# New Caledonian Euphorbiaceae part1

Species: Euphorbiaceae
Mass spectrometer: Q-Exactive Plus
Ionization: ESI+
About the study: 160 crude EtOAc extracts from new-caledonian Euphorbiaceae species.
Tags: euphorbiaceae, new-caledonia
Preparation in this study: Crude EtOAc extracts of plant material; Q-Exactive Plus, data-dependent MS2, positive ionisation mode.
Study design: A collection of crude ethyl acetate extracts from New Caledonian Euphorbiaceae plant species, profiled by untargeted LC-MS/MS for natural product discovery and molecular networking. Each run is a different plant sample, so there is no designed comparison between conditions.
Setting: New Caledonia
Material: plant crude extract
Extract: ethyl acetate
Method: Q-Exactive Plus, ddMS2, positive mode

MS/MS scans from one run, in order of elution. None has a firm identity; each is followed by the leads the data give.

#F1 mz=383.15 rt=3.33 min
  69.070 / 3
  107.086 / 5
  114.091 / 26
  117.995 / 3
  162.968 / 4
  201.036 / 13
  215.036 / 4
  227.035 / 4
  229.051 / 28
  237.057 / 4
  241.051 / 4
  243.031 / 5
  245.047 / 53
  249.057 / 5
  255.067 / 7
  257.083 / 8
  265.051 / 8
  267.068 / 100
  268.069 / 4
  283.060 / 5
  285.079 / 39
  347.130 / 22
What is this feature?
Small ions: 114.091 C6H12NO+.

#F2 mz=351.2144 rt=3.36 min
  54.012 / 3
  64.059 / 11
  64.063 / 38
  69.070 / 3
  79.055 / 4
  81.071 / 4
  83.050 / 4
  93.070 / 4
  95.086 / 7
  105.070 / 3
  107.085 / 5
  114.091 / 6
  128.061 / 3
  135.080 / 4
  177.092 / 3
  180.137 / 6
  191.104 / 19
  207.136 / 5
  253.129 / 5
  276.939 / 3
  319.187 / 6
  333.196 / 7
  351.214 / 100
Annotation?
Small ions: 135.080 C9H11O+, 114.091 C6H12NO+, 107.085 C8H11+, 105.070 C8H9+, 95.086 C7H11+, 93.070 C7H9+, 79.055 C6H7+, 69.070 C5H9+.

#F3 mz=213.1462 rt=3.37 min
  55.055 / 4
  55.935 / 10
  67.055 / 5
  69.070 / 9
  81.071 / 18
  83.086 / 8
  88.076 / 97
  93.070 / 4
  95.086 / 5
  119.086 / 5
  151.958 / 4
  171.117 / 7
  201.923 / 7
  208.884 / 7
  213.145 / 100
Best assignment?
No annotation.

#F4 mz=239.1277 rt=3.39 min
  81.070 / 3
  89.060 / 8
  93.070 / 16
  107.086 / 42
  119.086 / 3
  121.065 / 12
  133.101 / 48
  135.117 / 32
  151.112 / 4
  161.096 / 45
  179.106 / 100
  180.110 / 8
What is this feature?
Small ions: 121.065 C8H9O+, 107.086 C8H11+, 93.070 C7H9+, 89.060 C4H9O2+.

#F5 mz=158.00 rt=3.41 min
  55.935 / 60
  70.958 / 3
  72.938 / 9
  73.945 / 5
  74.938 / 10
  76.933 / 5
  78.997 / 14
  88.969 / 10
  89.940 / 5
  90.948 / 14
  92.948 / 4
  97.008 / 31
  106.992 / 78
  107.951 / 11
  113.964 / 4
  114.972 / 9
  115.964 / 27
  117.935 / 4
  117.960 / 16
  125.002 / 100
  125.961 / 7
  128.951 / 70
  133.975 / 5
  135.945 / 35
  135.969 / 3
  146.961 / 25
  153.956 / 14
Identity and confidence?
Reads as inorganic or metal-containing ion.

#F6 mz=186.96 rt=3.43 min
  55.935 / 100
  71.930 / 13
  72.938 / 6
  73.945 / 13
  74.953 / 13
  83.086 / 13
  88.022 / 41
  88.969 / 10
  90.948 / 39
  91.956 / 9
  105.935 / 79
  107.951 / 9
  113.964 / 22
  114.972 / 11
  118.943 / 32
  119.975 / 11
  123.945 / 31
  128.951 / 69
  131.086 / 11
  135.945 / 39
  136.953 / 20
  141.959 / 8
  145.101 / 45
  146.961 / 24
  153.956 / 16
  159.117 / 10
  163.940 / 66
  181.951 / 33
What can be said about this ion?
Reads as inorganic or metal-containing ion.

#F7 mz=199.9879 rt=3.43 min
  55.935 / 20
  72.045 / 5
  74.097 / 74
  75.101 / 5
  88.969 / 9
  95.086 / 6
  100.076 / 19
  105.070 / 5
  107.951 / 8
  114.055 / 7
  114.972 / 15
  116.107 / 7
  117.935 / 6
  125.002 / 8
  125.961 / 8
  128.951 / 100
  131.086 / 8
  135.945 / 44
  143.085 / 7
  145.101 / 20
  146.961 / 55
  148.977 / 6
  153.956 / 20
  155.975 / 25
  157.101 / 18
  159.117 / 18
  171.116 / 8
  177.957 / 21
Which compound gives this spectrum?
Reads as iron adduct ion (FeC5H8N2O3+).

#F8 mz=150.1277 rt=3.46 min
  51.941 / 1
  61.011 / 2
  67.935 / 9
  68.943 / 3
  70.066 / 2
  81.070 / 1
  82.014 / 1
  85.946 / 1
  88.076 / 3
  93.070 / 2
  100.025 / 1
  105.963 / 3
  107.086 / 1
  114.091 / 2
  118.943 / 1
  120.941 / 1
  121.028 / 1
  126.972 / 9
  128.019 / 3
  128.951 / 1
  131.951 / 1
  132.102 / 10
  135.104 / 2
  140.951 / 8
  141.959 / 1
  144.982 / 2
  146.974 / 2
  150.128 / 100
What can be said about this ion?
Small ions: 107.086 C8H11+, 93.070 C7H9+, 81.070 C6H9+, 70.066 C4H8N+.

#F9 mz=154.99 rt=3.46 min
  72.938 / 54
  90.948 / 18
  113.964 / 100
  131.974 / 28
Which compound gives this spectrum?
Reads as inorganic or metal-containing ion.

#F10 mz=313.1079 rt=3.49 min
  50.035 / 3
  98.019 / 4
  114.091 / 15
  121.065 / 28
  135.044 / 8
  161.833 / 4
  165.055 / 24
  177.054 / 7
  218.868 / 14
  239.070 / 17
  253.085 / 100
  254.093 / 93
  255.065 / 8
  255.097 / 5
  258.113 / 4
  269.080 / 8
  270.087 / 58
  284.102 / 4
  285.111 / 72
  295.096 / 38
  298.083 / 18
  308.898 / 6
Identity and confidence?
Small ions: 121.065 C8H9O+, 114.091 C6H12NO+.

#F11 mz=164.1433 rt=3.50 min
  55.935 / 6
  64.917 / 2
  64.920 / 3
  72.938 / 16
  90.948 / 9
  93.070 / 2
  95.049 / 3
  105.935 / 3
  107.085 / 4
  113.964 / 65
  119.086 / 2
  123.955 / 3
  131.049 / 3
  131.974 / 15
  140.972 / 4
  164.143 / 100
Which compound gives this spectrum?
Reads as inorganic or metal-containing ion. This scan alone may not settle the call.

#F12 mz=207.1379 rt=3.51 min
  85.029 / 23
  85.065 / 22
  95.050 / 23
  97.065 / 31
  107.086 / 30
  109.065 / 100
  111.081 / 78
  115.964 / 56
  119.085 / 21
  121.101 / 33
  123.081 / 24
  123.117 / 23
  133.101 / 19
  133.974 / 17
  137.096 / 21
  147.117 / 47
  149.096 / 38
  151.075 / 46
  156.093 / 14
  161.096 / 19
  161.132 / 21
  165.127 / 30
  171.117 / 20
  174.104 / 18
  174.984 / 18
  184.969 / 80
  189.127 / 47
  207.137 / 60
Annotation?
Small ions: 165.127 C11H17O+, 161.132 C12H17+, 147.117 C11H15+, 137.096 C9H13O+, 123.117 C9H15+, 123.081 C8H11O+, 119.085 C9H11+, 111.081 C7H11O+, 109.065 C7H9O+, 107.086 C8H11+, 97.065 C6H9O+, 95.050 C6H7O+, 85.065 C5H9O+, 85.029 C4H5O2+.

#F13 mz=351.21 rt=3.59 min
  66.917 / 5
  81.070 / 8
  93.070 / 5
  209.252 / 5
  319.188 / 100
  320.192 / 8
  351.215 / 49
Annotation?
Small ions: 93.070 C7H9+, 81.070 C6H9+.

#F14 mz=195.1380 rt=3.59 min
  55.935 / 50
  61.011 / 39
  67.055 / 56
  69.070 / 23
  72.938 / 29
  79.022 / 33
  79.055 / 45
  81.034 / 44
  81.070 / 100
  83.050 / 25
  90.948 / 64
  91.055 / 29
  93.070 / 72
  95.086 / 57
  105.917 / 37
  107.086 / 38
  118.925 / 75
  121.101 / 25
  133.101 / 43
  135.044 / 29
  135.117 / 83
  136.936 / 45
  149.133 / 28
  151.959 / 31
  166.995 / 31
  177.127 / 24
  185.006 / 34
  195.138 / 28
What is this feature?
Small ions: 149.133 C11H17+, 107.086 C8H11+, 95.086 C7H11+, 93.070 C7H9+, 91.055 C7H7+, 83.050 C5H7O+, 81.070 C6H9+, 81.034 C5H5O+, 79.055 C6H7+, 69.070 C5H9+, 67.055 C5H7+.

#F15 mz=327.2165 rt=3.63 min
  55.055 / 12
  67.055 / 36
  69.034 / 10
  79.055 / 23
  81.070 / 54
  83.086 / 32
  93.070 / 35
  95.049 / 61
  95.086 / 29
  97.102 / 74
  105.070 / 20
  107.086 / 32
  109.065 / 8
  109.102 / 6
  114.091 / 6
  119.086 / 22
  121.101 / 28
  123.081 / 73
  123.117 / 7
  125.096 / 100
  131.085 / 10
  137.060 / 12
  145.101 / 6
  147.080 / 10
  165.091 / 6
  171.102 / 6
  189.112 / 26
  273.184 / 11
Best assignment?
Small ions: 171.102 C9H15O3+, 125.096 C8H13O+, 123.117 C9H15+, 123.081 C8H11O+, 119.086 C9H11+, 114.091 C6H12NO+, 109.102 C8H13+, 109.065 C7H9O+, 107.086 C8H11+, 105.070 C8H9+, 97.102 C7H13+, 95.086 C7H11+, 95.049 C6H7O+, 93.070 C7H9+, 83.086 C6H11+, 81.070 C6H9+, 79.055 C6H7+, 55.055 C4H7+.

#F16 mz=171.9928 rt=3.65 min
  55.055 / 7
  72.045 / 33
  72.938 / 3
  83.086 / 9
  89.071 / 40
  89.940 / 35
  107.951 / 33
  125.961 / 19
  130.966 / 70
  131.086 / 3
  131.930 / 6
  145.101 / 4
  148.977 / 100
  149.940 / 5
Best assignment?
Reads as inorganic or metal-containing ion.

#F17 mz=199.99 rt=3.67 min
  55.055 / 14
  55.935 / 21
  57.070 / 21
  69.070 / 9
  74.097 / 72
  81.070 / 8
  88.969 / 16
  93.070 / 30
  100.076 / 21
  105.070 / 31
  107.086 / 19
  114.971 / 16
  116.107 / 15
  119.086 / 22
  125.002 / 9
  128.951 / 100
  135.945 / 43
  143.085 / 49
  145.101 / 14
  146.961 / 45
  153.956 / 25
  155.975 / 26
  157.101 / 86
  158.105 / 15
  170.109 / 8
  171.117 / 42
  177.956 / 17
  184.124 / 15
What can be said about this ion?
Reads as iron adduct ion (FeC4H13O3Cl+). This scan alone may not settle the call.

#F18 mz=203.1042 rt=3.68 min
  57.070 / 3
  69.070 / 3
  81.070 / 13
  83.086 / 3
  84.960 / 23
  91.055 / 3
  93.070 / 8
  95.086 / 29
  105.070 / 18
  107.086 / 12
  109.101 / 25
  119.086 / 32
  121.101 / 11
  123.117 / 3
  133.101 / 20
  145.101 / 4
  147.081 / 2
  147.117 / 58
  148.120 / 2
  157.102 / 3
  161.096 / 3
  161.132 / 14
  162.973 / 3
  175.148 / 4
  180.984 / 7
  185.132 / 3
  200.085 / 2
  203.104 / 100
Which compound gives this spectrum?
Small ions: 147.117 C11H15+, 119.086 C9H11+, 109.101 C8H13+, 107.086 C8H11+, 105.070 C8H9+, 95.086 C7H11+, 93.070 C7H9+, 91.055 C7H7+, 81.070 C6H9+, 69.070 C5H9+.

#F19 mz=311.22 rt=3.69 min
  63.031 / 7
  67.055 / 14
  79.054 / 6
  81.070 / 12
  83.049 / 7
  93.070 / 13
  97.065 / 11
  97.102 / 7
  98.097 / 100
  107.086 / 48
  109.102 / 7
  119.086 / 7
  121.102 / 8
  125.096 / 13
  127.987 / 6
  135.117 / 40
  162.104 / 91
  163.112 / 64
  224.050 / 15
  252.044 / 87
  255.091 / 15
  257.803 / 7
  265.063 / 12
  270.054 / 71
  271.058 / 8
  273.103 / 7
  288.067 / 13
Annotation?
Small ions: 163.112 C11H15O+, 109.102 C8H13+, 107.086 C8H11+, 98.097 C6H12N+, 97.102 C7H13+, 97.065 C6H9O+, 93.070 C7H9+, 83.049 C5H7O+, 81.070 C6H9+, 79.054 C6H7+, 67.055 C5H7+.
